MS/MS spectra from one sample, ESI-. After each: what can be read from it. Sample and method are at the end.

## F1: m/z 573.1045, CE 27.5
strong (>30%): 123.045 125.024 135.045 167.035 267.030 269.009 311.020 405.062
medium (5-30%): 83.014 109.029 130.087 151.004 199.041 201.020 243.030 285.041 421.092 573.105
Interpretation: Tentatively O=C1CC(c2ccc(O)c(O)c2)Oc2c1c(O)cc(O)c2C1C(=O)c2c(O)cc(O)cc2OC1c1ccc(O)c(O)c1 or a related isomer (C30H22O12, [M-H]-).
Structure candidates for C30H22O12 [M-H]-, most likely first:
- O=C1CC(c2ccc(O)c(O)c2)Oc2c1c(O)cc(O)c2C1C(=O)c2c(O)cc(O)cc2OC1c1ccc(O)c(O)c1 (0.06)
- O=C1CC(c2ccc(O)c(O)c2-c2c(O)cc(O)c3c2OC(c2ccc(O)c(O)c2)CC3=O)Oc2cc(O)cc(O)c21 (in silico) (0.04)
- other (0.90)

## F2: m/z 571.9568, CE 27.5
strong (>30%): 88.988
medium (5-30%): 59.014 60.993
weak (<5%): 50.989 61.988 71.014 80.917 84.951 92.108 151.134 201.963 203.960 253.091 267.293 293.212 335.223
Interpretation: Likely inorganic or metal-containing ion.

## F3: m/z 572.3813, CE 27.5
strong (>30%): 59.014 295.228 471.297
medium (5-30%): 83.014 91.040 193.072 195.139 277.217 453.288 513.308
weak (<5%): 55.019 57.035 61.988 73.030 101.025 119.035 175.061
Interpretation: Candidate ion formulas, none certain: C30H54NO9-, score 0.62. Under C30H54NO9-: fragments: 295.228 C18H31O3-, 59.014 C2H3O2-. Precursor loses C3H9N to 513.308.

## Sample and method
Source given for the study: Alsophila spinulosa
MS platform: Q Exactive
Project: Reference metabolome of Alsophila spinulosa, several tissues, redundant spectra removed
